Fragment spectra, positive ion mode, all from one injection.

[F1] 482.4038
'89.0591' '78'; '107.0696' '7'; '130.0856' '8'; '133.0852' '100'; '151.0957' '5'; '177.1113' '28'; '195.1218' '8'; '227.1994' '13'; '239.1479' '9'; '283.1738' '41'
Ion C25H56NO7+, likely [M+NH4]+ of C25H52O7; structure open. Estimated probability 0.89. RT = 627 s.
Candidates for C25H52O7 [M+NH4]+, with the chance of each: CCCCCCCCCCCCCOCCOCCOCCOCCOCCOCCO: 0.27 | CCCCCCCCCCCC(C)OCCOCCOCCOCCOCCOCCO (in silico): 0.08 | something else: 0.65
Peak formulas, by exact mass: 283.1738: C12H27O7+ | 239.1479: C10H23O6+ | 227.1994: C14H27O2+ | 195.1218: C8H19O5+ | 151.0957: C6H15O4+ | 107.0696: C4H11O3+

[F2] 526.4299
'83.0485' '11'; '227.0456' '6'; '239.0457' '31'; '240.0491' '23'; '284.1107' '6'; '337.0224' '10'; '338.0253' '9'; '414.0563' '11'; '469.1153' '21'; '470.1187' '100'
Ion C27H60NO8+, likely [M+NH4]+ of C27H56O8; structure open. RT = 633 s

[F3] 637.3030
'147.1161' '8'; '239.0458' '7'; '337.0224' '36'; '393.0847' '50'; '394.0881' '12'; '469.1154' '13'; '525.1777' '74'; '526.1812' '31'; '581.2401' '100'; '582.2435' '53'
Tentative composition C33H51O8P2+. Estimated probability 0.58. RT = 635 s.
Candidates for C33H50O8P2 [M+H]+, with the chance of each: CC(C)(C)c1ccc(OP2(=O)OCC3(CO2)COP(=O)(Oc2ccc(C(C)(C)C)cc2C(C)(C)C)OC3)c(C(C)(C)C)c1: 0.47 | something else: 0.53
Peak formulas, by exact mass: 581.2401: C29H43O8P2+ | 525.1777: C25H35O8P2+ | 469.1154: C21H27O8P2+ | 393.0847: C15H23O8P2+ | 337.0224: C11H15O8P2+ | 239.0458: C11H12O4P+ | 147.1161: C11H15+

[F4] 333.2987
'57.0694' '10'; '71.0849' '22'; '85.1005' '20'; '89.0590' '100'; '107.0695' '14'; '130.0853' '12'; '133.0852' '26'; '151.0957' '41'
[M+H]+ of C19H40O4; a weak lead is 2-[2-(2-tridecoxyethoxy)ethoxy]ethanol, CCCCCCCCCCCCCOCCOCCOCCO or something close to it. Estimated probability 0.63. RT = 637 s.
Candidates for C19H40O4 [M+H]+, with the chance of each: 2-[2-(2-tridecoxyethoxy)ethoxy]ethanol, CCCCCCCCCCCCCOCCOCCOCCO: 0.63 | 2-[2-[2-(11-methyldodecoxy)ethoxy]ethoxy]ethanol, CC(C)CCCCCCCCCCOCCOCCOCCO: 0.04 | something else: 0.33
Peak formulas, by exact mass: 151.0957: C6H15O4+ | 107.0695: C4H11O3+ | 85.1005: C6H13+ | 71.0849: C5H11+ | 57.0694: C4H9+

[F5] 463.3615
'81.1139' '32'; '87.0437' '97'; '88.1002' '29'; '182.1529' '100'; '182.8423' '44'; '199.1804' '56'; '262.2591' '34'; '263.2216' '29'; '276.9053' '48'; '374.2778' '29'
Tentative composition C25H51O7+. This scan alone may not settle the call. RT = 642 s

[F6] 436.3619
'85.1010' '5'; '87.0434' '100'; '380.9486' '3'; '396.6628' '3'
Tentative composition C23H50NO6+. This ion alone may not settle the call. Estimated probability 0.86. RT = 643 s.
Peak formulas, by exact mass: 87.0434: C4H7O2+ | 85.1010: C6H13+

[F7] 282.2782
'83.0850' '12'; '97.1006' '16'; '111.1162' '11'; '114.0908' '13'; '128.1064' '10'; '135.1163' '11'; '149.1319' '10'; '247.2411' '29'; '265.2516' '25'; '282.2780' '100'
A weak lead: FA 18:1 amide, C18H35NO, [M+H]+. Estimated probability 0.52. RT = 644 s.
Peak formulas, by exact mass: 282.2780: C18H36NO+ (precursor) | 265.2516: C18H33O+ | 247.2411: C18H31+ | 149.1319: C11H17+ | 135.1163: C10H15+ | 128.1064: C7H14NO+ | 114.0908: C6H12NO+ | 111.1162: C8H15+ | 97.1006: C7H13+ | 83.0850: C6H11+

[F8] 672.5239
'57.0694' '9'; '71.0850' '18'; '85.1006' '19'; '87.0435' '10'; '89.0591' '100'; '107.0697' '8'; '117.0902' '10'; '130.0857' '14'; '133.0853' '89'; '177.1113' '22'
[M+NH4]+ of C34H70O11; a weak lead is CCCCCCCCCCCCCCOCCOCCOCCOCCOCCOCCOCCOCCOCCOCCO or something close to it. Likely class: Organooxygen compounds. Estimated probability 0.59. RT = 646 s.
Candidates for C34H70O11 [M+NH4]+, with the chance of each: CCCCCCCCCCCCCCOCCOCCOCCOCCOCCOCCOCCOCCOCCOCCO: 0.59 | something else: 0.41
Peak formulas, by exact mass: 177.1113: C8H17O4+ | 133.0853: C6H13O3+ | 117.0902: C6H13O2+ | 107.0697: C4H11O3+ | 89.0591: C4H9O2+ | 87.0435: C4H7O2+ | 85.1006: C6H13+ | 71.0850: C5H11+ | 57.0694: C4H9+

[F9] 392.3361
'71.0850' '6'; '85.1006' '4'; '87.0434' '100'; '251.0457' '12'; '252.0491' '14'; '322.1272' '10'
[M+NH4]+ of C21H42O5; a weak lead is 2-[2-(2-tridecoxyethoxy)ethoxy]ethyl acetate, CCCCCCCCCCCCCOCCOCCOCCOC(C)=O or something close to it. Estimated probability 0.63. RT = 647 s.
Candidates for C21H42O5 [M+NH4]+, with the chance of each: 2-[2-(2-tridecoxyethoxy)ethoxy]ethyl acetate, CCCCCCCCCCCCCOCCOCCOCCOC(C)=O: 0.63 | something else: 0.37
Peak formulas, by exact mass: 87.0434: C4H7O2+ | 85.1006: C6H13+ | 71.0850: C5H11+

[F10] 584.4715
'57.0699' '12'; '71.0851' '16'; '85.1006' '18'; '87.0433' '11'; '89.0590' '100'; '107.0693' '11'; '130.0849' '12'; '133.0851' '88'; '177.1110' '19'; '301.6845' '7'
[M+NH4]+ of C30H62O9; a weak lead is CCCCCCCCCCCCCCOCCOCCOCCOCCOCCOCCOCCOCCO or something close to it. Estimated probability 0.57. RT = 648 s.
Candidates for C30H62O9 [M+NH4]+, with the chance of each: CCCCCCCCCCCCCCOCCOCCOCCOCCOCCOCCOCCOCCO: 0.57 | something else: 0.43
Peak formulas, by exact mass: 177.1110: C8H17O4+ | 133.0851: C6H13O3+ | 107.0693: C4H11O3+ | 89.0590: C4H9O2+ | 87.0433: C4H7O2+ | 85.1006: C6H13+ | 71.0851: C5H11+ | 57.0699: C4H9+

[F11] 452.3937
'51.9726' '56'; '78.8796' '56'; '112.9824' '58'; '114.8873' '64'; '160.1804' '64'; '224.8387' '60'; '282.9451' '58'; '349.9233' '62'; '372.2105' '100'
Composition C24H54NO6+; not identified further. This scan alone may not settle the call. RT = 652 s

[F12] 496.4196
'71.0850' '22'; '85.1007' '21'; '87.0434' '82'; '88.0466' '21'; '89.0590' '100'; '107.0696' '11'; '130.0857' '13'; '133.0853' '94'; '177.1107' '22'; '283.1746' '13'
Ion C26H58NO7+, likely [M+NH4]+ of C26H54O7; structure open. This scan alone may not settle the call. Estimated probability 0.70. RT = 652 s.
Candidates for C26H54O7 [M+NH4]+, with the chance of each: 3,6,9,12,15,18-Hexaoxadotriacontan-1-ol, CCCCCCCCCCCCCCOCCOCCOCCOCCOCCOCCO: 0.25 | something else: 0.75
Peak formulas, by exact mass: 283.1746: C12H27O7+ | 107.0696: C4H11O3+ | 87.0434: C4H7O2+ | 85.1007: C6H13+ | 71.0850: C5H11+

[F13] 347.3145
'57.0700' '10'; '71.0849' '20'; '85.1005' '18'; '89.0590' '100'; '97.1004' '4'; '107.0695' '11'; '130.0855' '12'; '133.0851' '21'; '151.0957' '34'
Likely 2-[2-(2-tetradecoxyethoxy)ethoxy]ethanol, CCCCCCCCCCCCCCOCCOCCOCCO or a close isomer (C20H42O4, [M+H]+). Likely class: Organooxygen compounds. Estimated probability 0.71. RT = 654 s.
Candidates for C20H42O4 [M+H]+, with the chance of each: 2-[2-(2-tetradecoxyethoxy)ethoxy]ethanol, CCCCCCCCCCCCCCOCCOCCOCCO: 0.71 | something else: 0.29
Peak formulas, by exact mass: 151.0957: C6H15O4+ | 107.0695: C4H11O3+ | 97.1004: C7H13+ | 85.1005: C6H13+ | 71.0849: C5H11+ | 57.0700: C4H9+

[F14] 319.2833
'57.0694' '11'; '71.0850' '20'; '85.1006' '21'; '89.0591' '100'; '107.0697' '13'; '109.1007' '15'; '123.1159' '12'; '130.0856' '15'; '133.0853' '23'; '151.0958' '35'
Ion C18H39O4+, likely [M+H]+ of C18H38O4; structure open. Estimated probability 0.93. RT = 656 s.
Candidates for C18H38O4 [M+H]+, with the chance of each: Triethylene Glycol Monododecyl Ether, CCCCCCCCCCCCOCCOCCOCCO: 0.30 | something else: 0.70
Peak formulas, by exact mass: 151.0958: C6H15O4+ | 123.1159: C9H15+ | 109.1007: C8H13+ | 107.0697: C4H11O3+ | 85.1006: C6H13+ | 71.0850: C5H11+ | 57.0694: C4H9+

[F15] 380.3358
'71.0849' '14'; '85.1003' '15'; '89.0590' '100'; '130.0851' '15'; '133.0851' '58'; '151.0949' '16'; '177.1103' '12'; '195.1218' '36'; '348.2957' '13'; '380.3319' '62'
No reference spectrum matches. No formula scored well. Low-mass fragments fit 133.0851 C6H13O3+, 130.0851 C6H12NO2+, 89.0590 C4H9O2+, 85.1003 C6H13+, 71.0849 C5H11+. Possible markers: 133.0851 (polyethylene glycol unit), 89.0590 (polyethylene glycol unit). RT = 660 s

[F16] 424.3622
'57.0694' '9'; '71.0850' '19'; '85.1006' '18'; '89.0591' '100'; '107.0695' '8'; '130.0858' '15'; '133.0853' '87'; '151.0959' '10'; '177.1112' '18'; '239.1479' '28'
[M+NH4]+ of C22H46O6; a weak lead is Laureth-5, CCCCCCCCCCCCOCCOCCOCCOCCOCCO or something close to it. Estimated probability 0.58. RT = 664 s.
Candidates for C22H46O6 [M+NH4]+, with the chance of each: Laureth-5, CCCCCCCCCCCCOCCOCCOCCOCCOCCO: 0.58 | something else: 0.42
Peak formulas, by exact mass: 239.1479: C10H23O6+ | 151.0959: C6H15O4+ | 107.0695: C4H11O3+ | 85.1006: C6H13+ | 71.0850: C5H11+ | 57.0694: C4H9+

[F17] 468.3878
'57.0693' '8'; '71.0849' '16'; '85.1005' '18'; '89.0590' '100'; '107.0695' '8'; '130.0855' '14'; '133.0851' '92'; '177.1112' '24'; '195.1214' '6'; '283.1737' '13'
Ion C24H54NO7+, likely [M+NH4]+ of C24H50O7; structure open. Estimated probability 0.81. RT = 665 s.
Candidates for C24H50O7 [M+NH4]+, with the chance of each: Hexaethylene glycol monododecyl ether, CCCCCCCCCCCCOCCOCCOCCOCCOCCOCCO: 0.20 | CCCCCCCCCCC(C)OCCOCCOCCOCCOCCOCCO (in silico): 0.05 | something else: 0.75
Peak formulas, by exact mass: 283.1737: C12H27O7+ | 195.1214: C8H19O5+ | 107.0695: C4H11O3+ | 85.1005: C6H13+ | 71.0849: C5H11+ | 57.0693: C4H9+

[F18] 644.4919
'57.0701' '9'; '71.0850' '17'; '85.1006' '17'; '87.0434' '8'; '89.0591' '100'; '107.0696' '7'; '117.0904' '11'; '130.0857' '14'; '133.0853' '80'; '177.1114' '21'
[M+NH4]+ of C32H66O11; a weak lead is CCCCCCCCCCCCOCCOCCOCCOCCOCCOCCOCCOCCOCCOCCO or something close to it. Likely class: Organooxygen compounds. Estimated probability 0.52. RT = 670 s.
Candidates for C32H66O11 [M+NH4]+, with the chance of each: CCCCCCCCCCCCOCCOCCOCCOCCOCCOCCOCCOCCOCCOCCO: 0.33 | something else: 0.67
Peak formulas, by exact mass: 177.1114: C8H17O4+ | 133.0853: C6H13O3+ | 117.0904: C6H13O2+ | 107.0696: C4H11O3+ | 89.0591: C4H9O2+ | 87.0434: C4H7O2+ | 85.1006: C6H13+ | 71.0850: C5H11+ | 57.0701: C4H9+

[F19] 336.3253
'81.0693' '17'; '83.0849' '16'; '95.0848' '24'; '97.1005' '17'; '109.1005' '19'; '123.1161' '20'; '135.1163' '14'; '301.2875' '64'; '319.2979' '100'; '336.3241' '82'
Composition C22H42NO+; not identified further. Estimated probability 0.99. RT = 684 s.
Peak formulas, by exact mass: 336.3241: C22H42NO+ (precursor) | 319.2979: C22H39O+ | 301.2875: C22H37+ | 135.1163: C10H15+ | 123.1161: C9H15+ | 109.1005: C8H13+ | 97.1005: C7H13+ | 95.0848: C7H11+ | 83.0849: C6H11+ | 81.0693: C6H9+

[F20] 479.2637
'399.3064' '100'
Likely CCCCCCCCCCCCCOCCOCCOCCOCCOS(=O)(=O)O or a close isomer (C21H44O8S, [M+Na]+). Estimated probability 0.71. RT = 684 s.
Candidates for C21H44O8S [M+Na]+, with the chance of each: CCCCCCCCCCCCCOCCOCCOCCOCCOS(=O)(=O)O: 0.71 | something else: 0.29
Peak formulas, by exact mass: 399.3064: C21H44NaO5+

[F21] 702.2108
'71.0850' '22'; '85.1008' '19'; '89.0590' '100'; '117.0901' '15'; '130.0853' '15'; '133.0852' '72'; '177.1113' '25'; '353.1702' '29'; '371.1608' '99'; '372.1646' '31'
Likely siloxane background ion. This scan alone may not settle the call. Estimated probability 0.93. RT = 692 s

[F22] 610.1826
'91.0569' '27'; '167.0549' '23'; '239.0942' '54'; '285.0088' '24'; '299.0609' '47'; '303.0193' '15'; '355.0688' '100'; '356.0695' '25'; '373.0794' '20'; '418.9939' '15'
Likely siloxane background ion. Estimated probability 0.95. RT = 698 s

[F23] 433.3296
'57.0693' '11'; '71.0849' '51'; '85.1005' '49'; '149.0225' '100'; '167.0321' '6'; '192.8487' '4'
Ion C27H45O4+, likely [M+H]+ of C27H44O4; structure open. Estimated probability 0.90. RT = 717 s.
Candidates for C27H44O4 [M+H]+, with the chance of each: CC(C)CCCCCCCOC(=O)c1ccccc1C(=O)OCCCCCCC(C)C: 0.14 | 2-O-decyl 1-O-nonyl benzene-1,2-dicarboxylate, CCCCCCCCCCOC(=O)c1ccccc1C(=O)OCCCCCCCCC: 0.09 | something else: 0.77
Peak formulas, by exact mass: 167.0321: C8H7O4+ | 149.0225: C8H5O3+ | 85.1005: C6H13+ | 71.0849: C5H11+ | 57.0693: C4H9+

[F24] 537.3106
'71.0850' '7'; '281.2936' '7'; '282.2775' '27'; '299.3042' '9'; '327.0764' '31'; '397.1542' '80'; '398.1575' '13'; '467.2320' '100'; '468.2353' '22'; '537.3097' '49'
Ion C33H46O4P+, likely [M+H]+ of C33H45O4P; structure open. Likely class: Organic phosphoric acids and derivatives. Estimated probability 0.75. RT = 718 s.
Candidates for C33H45O4P [M+H]+, with the chance of each: tris[4-(2-methylbutan-2-yl)phenyl] phosphate, CCC(C)(C)c1ccc(OP(=O)(Oc2ccc(C(C)(C)CC)cc2)Oc2ccc(C(C)(C)CC)cc2)cc1: 0.49 | tris[2-(2-methylbutan-2-yl)phenyl] phosphate, CCC(C)(C)c1ccccc1OP(=O)(Oc1ccccc1C(C)(C)CC)Oc1ccccc1C(C)(C)CC: 0.03 | tris(4-pentan-3-ylphenyl) phosphate, CCC(CC)c1ccc(OP(=O)(Oc2ccc(C(CC)CC)cc2)Oc2ccc(C(CC)CC)cc2)cc1: 0.03 | something else: 0.45
Peak formulas, by exact mass: 537.3097: C33H46O4P+ (precursor) | 467.2320: C28H36O4P+ | 397.1542: C23H26O4P+ | 327.0764: C18H16O4P+ | 71.0850: C5H11+

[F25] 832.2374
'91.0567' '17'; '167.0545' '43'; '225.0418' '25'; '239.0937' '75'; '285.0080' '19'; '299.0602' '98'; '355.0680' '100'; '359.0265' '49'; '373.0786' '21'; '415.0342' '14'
Likely siloxane background ion. Estimated probability 0.95. RT = 720 s

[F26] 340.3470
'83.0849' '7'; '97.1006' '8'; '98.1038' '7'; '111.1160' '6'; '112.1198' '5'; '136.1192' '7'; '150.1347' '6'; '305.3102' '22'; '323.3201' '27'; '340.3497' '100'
Tentative composition C22H44NO+. The selected precursor is its M+2 isotope peak. RT = 722 s

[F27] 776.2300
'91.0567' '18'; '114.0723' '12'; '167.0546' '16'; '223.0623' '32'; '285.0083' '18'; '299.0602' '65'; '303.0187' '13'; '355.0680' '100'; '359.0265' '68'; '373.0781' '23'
Likely siloxane background ion. Estimated probability 0.95. RT = 727 s

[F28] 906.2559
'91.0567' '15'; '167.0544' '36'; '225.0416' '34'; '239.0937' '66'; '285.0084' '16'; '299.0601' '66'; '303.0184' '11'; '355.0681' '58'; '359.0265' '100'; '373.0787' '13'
Likely siloxane background ion. Estimated probability 0.95. RT = 731 s

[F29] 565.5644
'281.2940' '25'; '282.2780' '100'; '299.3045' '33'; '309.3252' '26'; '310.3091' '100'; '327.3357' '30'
Likely N-[2-(hexadecanoylamino)ethyl]octadecanamide, CCCCCCCCCCCCCCCCCC(=O)NCCNC(=O)CCCCCCCCCCCCCCC or a close isomer (C36H72N2O2, [M+H]+). Likely class: Fatty Acyls. Estimated probability 0.73. RT = 732 s.
Candidates for C36H72N2O2 [M+H]+, with the chance of each: N-[2-(hexadecanoylamino)ethyl]octadecanamide, CCCCCCCCCCCCCCCCCC(=O)NCCNC(=O)CCCCCCCCCCCCCCC: 0.73 | something else: 0.27
Peak formulas, by exact mass: 327.3357: C20H43N2O+ | 310.3091: C20H40NO+ | 309.3252: C20H41N2+ | 299.3045: C18H39N2O+ | 282.2780: C18H36NO+ | 281.2940: C18H37N2+

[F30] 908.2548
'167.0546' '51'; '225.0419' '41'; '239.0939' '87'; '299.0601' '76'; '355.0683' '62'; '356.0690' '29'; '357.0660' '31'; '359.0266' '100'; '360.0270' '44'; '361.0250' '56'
Likely siloxane background ion. Estimated probability 0.95. RT = 735 s

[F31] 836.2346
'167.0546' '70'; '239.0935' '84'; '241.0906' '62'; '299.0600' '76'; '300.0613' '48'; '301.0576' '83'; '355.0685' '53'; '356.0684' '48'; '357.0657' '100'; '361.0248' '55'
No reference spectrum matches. No formula scored well. RT = 737 s

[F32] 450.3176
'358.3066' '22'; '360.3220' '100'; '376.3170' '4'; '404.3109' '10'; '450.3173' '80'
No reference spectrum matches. Formula candidates: C24H45NNaO5+ (79% of fragment height). Neutral losses: CH2O2 to 404.3109. RT = 737 s

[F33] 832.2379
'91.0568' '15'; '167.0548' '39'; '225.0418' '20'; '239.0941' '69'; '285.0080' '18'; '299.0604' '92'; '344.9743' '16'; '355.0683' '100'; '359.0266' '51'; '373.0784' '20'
Likely siloxane background ion. Estimated probability 0.95. RT = 748 s

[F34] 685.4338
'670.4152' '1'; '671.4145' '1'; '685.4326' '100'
[M+Na]+ of C42H63O4P, probably Tris(2,4-di-tert-butylphenyl)phosphate, CC(C)(C)c1ccc(OP(=O)(Oc2ccc(C(C)(C)C)cc2C(C)(C)C)Oc2ccc(C(C)(C)C)cc2C(C)(C)C)c(C(C)(C)C)c1. This ion alone may not settle the call. Estimated probability 0.74. RT = 748 s.
Peak formulas, by exact mass: 685.4326: C42H63NaO4P+ (precursor) | 671.4145: C41H61NaO4P+

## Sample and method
Source given for the study: environmental samples
MS platform: Q Exactive
This injection: setting: California Current Ecosystem, deep water (>500 m); material: deep seawater dissolved organic matter
Title: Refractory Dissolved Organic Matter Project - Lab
Tags: dissolved organic matter
MassIVE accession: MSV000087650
